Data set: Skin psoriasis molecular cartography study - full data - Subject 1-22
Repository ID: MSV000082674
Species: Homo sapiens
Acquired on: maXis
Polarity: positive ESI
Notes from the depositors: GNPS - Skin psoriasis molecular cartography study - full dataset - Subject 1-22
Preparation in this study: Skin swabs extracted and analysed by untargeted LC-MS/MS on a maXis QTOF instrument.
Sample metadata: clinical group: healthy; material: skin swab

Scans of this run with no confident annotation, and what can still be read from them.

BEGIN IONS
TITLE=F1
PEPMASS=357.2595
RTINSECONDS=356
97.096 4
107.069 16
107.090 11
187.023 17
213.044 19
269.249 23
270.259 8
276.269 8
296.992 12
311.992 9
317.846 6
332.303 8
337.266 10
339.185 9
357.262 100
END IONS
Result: Composition C18H38NaO5+; not identified further. This ion alone may not settle the call.

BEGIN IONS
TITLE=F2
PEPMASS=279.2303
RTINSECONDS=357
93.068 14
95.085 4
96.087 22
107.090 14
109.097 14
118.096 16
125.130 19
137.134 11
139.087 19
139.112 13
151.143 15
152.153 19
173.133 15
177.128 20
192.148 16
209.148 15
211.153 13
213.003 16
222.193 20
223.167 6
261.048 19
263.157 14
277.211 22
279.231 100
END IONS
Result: Composition C18H31O2+; not identified further. This scan alone may not settle the call. Some main peaks are unassigned, so the spectrum may be mixed.

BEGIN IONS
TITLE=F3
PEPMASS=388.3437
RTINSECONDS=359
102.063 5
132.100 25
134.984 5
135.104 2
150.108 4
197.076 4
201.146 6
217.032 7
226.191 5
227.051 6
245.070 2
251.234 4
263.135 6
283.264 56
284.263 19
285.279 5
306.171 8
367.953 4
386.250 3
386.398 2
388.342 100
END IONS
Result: Ion formula probably C22H46NO4+. This scan alone may not settle the call.

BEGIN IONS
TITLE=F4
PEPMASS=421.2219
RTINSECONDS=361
157.141 9
311.195 7
319.190 6
332.225 5
341.264 100 C18H38NaO4+
342.262 12
343.991 2
345.051 5
383.012 5
END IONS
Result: Ion formula probably C18H38NaO7S+.
Candidates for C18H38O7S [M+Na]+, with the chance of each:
2-[2-(2-dodecoxyethoxy)ethoxy]ethyl hydrogen sulfate, CCCCCCCCCCCCOCCOCCOCCOS(=O)(=O)O: 0.46
not listed: 0.54

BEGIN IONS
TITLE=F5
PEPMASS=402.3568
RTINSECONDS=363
283.263 75 C18H35O2+
284.267 13
285.271 2
297.297 1
402.357 100 C23H48NO4+ (precursor)
END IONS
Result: [M]+ of C23H48NO4; probably 2-hexadecanoyloxyethyl-bis(2-hydroxyethyl)-methylazanium, CCCCCCCCCCCCCCCC(=O)OCC[N+](C)(CCO)CCO or a near isomer.
Candidates, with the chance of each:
2-hexadecanoyloxyethyl-bis(2-hydroxyethyl)-methylazanium, CCCCCCCCCCCCCCCC(=O)OCC[N+](C)(CCO)CCO as [M]+: 0.70
2-[2-[2-(methylamino)ethoxy]ethoxy]ethyl hexadecanoate, CCCCCCCCCCCCCCCC(=O)OCCOCCOCCNC as [M+H]+: 0.03
not listed: 0.27

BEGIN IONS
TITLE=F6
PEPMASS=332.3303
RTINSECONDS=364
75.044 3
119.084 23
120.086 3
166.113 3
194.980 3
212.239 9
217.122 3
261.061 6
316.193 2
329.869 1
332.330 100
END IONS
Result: Composition C23H42N+; not identified further. This scan alone may not settle the call.

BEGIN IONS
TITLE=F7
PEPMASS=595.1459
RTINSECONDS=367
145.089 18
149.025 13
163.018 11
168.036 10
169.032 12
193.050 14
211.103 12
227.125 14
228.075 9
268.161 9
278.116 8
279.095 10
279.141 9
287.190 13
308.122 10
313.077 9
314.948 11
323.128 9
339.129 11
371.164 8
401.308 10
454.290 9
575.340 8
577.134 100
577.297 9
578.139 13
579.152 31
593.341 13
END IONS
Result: Ion formula probably C30H27O13+. This scan alone may not settle the call.

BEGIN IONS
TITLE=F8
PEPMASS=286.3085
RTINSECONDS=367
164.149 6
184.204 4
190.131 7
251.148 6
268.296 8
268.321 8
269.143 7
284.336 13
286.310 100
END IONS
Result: Ion formula probably C18H40NO+. This scan alone may not settle the call.

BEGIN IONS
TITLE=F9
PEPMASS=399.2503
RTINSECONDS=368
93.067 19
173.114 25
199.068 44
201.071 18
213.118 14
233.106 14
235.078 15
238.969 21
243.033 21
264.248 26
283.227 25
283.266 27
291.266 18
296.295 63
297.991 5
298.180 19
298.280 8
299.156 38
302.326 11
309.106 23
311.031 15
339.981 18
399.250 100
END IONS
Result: Ion formula probably C18H40O7P+. Some main peaks are unassigned, so the spectrum may be mixed.

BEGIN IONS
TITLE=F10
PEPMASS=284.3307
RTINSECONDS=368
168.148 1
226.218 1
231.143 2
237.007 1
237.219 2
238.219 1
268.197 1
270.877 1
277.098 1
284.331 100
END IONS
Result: Ion formula probably C19H42N+.

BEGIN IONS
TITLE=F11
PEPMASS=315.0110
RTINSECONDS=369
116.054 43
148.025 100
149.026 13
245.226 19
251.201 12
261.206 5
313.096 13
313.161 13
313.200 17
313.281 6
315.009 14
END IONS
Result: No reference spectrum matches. Tentative formulas, best first: C11H11N2O5S2+ (score 0.15, explains 46%).

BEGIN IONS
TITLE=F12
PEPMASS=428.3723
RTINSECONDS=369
179.106 3
219.182 3
253.131 3
265.115 3
297.213 3
309.279 100 C20H37O2+
310.281 9
311.287 4
318.912 2
334.136 2
347.157 2
349.192 2
369.979 2
425.811 2
426.419 1
428.372 58 C25H50NO4+ (precursor)
END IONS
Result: Composition C25H50NO4+; not identified further. This scan alone may not settle the call.
Candidates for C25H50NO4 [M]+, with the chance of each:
CCCCCCCCC=CCCCCCCCC(=O)OCC[N+](C)(CCO)CCO: 0.10
CCCCCCCCCCCCCCCC(CC(=O)OCC[N+](C)(C)C)OC(C)=O (in silico): 0.05
not listed: 0.85

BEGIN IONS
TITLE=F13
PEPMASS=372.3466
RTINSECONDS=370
104.046 1
109.100 1
182.968 1
235.097 1
283.263 84 C18H35O2+
284.265 16
285.258 1
372.348 100 C22H46NO3+ (precursor)
END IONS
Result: [M]+ of C22H46NO3; probably 2-hexadecanoyloxyethyl-(2-hydroxyethyl)-dimethylazanium, CCCCCCCCCCCCCCCC(=O)OCC[N+](C)(C)CCO or a near isomer.
Candidates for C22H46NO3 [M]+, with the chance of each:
2-hexadecanoyloxyethyl-(2-hydroxyethyl)-dimethylazanium, CCCCCCCCCCCCCCCC(=O)OCC[N+](C)(C)CCO: 0.82
not listed: 0.18

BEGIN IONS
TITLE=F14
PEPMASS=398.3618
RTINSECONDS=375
97.104 3
99.044 1
195.028 1
221.118 1
247.255 1
253.137 1
266.180 1
291.265 1
297.292 1
301.134 1
309.221 1
309.278 63 C20H37O2+
310.283 11
317.186 1
361.318 1
365.205 1
379.242 1
396.234 1
398.362 100 C24H48NO3+ (precursor)
END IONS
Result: Composition C24H48NO3+; not identified further. This scan alone may not settle the call.

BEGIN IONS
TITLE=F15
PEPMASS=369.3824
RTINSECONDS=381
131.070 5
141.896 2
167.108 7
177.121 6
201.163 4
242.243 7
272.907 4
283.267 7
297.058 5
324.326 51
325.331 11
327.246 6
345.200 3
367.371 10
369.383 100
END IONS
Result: Ion formula probably C23H49N2O+.
